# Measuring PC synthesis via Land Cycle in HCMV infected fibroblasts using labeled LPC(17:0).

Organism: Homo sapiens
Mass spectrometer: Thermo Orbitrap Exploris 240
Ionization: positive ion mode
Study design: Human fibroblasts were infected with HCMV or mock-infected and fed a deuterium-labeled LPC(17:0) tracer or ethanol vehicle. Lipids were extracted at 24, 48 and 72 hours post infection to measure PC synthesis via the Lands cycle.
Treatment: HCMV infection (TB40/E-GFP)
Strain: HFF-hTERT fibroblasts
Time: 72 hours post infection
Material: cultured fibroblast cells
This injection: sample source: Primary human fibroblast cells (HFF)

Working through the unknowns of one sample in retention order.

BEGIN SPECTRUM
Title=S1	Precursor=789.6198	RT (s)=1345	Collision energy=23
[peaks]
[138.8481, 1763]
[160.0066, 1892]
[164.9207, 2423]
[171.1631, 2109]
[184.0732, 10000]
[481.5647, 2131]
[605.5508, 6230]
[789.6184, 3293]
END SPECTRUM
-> Probably PC 36:1, C44H86NO8P, as [M+H]+. The selected precursor is its M+1 isotope peak. (p = 0.81)

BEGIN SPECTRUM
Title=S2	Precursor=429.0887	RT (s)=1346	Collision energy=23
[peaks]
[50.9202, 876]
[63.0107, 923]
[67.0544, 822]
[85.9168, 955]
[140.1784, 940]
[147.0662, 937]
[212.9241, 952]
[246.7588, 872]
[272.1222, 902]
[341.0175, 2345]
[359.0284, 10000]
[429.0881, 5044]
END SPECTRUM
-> Reads as siloxane background ion. This scan alone may not settle the call. (p = 0.93)

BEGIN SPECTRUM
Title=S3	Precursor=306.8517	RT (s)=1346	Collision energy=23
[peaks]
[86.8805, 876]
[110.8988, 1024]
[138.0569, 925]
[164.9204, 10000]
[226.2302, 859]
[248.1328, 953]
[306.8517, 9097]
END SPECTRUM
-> Reads as inorganic or metal-containing ion. (p = 0.65)

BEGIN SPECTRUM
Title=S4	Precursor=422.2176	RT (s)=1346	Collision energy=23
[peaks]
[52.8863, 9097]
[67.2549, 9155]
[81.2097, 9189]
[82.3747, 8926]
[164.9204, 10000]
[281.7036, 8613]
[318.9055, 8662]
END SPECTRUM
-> Best ion formula, uncertain: C22H32NO7+. This scan alone may not settle the call. Some main peaks are unassigned, so the spectrum may be mixed.

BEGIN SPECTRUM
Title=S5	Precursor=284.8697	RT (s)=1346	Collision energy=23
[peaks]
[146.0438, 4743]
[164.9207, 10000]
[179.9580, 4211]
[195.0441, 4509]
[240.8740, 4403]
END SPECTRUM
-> Reads as inorganic or metal-containing ion. (p = 0.65) The spectrum may be mixed.

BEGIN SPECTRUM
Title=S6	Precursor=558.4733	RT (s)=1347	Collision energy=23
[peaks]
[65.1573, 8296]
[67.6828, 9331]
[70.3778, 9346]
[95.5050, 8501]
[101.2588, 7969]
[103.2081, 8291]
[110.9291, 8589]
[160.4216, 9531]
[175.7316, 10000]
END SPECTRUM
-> Best ion formula, uncertain: C32H64NO6+. This scan alone may not settle the call. Some main peaks are unassigned, so the spectrum may be mixed.

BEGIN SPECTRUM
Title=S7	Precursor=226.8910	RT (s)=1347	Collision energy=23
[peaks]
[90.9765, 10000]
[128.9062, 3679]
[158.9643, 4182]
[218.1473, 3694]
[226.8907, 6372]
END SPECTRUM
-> Reads as inorganic or metal-containing ion. (p = 0.65) The spectrum may be mixed.

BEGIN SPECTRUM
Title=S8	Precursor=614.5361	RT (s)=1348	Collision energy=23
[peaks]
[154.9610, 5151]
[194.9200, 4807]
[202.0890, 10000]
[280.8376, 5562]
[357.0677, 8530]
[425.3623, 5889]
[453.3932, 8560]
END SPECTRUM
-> Best ion formula, uncertain: C36H72NO6+. The call may need more than this one scan. Some main peaks are unassigned, so the spectrum may be mixed.

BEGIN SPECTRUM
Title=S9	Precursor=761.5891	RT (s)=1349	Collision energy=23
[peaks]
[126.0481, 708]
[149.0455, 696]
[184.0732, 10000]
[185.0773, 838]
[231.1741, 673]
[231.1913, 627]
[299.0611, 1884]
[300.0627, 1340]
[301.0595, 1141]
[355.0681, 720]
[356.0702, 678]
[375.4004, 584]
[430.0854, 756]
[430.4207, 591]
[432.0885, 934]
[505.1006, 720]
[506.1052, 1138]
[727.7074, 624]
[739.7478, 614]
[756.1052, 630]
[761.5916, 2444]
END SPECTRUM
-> Lipid PC 34:1 (C42H82NO8P, [M+H]+); chains and positions are not fixed. The selected precursor is its M+1 isotope peak. (p = 0.90) The spectrum may be mixed.

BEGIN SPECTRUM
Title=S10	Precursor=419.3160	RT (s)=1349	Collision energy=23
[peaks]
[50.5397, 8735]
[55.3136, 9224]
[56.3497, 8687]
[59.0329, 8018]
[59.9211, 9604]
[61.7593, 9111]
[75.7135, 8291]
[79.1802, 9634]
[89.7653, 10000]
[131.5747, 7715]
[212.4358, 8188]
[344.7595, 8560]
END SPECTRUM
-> Best ion formula, uncertain: C26H43O4+. This scan alone may not settle the call. Some main peaks are unassigned, so the spectrum may be mixed. The spectrum may be mixed.

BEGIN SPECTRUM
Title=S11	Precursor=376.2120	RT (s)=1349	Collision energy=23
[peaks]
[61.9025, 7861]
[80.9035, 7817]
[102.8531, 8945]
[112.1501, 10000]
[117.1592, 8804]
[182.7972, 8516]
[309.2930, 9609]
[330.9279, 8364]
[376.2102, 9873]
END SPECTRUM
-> Best ion formula, uncertain: C21H30NO5+. Another ion of the same compound would help confirm this. Some main peaks are unassigned, so the spectrum may be mixed.

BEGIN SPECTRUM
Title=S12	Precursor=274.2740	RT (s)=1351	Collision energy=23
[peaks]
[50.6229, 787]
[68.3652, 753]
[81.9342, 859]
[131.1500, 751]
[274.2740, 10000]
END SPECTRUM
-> Best ion formula, uncertain: C16H36NO2+. This scan alone may not settle the call.

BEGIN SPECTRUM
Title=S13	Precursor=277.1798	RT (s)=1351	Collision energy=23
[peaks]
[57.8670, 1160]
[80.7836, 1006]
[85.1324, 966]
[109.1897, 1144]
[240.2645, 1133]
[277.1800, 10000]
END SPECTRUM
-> Best ion formula, uncertain: C17H25O3+. This scan alone may not settle the call.

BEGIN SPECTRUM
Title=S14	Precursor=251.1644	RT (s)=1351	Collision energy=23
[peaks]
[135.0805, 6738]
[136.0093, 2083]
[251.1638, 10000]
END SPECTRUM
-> Composition C15H23O3+; not identified further. This scan alone may not settle the call. (p = 0.96).
Assigned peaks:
135.0805 = C9H11O+ loss of C6H12O2
251.1638 = C15H23O3+ (precursor)

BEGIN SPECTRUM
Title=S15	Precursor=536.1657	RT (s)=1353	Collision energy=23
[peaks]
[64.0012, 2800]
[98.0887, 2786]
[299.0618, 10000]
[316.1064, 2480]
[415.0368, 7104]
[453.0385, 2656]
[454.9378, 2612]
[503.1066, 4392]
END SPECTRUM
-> Reads as siloxane background ion. This scan alone may not settle the call. (p = 0.93)

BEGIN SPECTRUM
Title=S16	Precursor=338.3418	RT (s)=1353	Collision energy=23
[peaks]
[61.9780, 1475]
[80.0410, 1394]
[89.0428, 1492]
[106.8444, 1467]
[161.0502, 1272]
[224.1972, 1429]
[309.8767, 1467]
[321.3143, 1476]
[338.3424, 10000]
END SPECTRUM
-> Composition C22H44NO+; not identified further. This scan alone may not settle the call.

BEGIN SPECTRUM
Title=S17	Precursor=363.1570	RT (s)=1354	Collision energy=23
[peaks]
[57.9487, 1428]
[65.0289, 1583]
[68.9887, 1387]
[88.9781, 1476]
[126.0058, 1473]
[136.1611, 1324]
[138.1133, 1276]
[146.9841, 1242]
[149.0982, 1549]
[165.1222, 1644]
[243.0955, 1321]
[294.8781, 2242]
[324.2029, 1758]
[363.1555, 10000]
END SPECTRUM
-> Best ion formula, uncertain: C21H24NaO4+. Another ion of the same compound would help confirm this. Some main peaks are unassigned, so the spectrum may be mixed. The spectrum may be mixed.

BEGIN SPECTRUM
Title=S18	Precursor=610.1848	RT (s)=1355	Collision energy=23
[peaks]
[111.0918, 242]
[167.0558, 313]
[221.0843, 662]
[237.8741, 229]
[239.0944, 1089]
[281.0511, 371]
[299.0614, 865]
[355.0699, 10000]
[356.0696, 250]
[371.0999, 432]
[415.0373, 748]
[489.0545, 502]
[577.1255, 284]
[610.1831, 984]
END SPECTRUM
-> Reads as siloxane background ion. (p = 0.95)

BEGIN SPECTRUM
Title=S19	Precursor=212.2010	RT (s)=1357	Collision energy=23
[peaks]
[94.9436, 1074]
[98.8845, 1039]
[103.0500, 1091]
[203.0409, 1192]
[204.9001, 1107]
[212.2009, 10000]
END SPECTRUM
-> Best ion formula, uncertain: C13H26NO+.

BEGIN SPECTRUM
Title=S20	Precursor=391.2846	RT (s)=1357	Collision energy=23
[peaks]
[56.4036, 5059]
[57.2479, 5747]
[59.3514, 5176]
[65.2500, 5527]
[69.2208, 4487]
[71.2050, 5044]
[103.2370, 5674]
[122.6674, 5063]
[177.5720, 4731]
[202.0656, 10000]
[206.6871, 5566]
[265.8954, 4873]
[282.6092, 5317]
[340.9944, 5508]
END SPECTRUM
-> Best ion formula, uncertain: C24H39O4+. This scan alone may not settle the call. Some main peaks are unassigned, so the spectrum may be mixed.

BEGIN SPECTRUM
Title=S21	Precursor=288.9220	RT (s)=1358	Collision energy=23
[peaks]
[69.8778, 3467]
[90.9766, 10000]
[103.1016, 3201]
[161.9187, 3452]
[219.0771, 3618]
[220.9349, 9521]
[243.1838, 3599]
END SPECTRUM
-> Reads as inorganic or metal-containing ion. (p = 0.65)

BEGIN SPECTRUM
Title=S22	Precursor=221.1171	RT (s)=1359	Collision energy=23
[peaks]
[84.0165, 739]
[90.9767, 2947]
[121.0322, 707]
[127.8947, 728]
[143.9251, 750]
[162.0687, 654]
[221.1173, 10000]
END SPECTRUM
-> Composition C13H17O3+; not identified further. Possibly formed in the source.
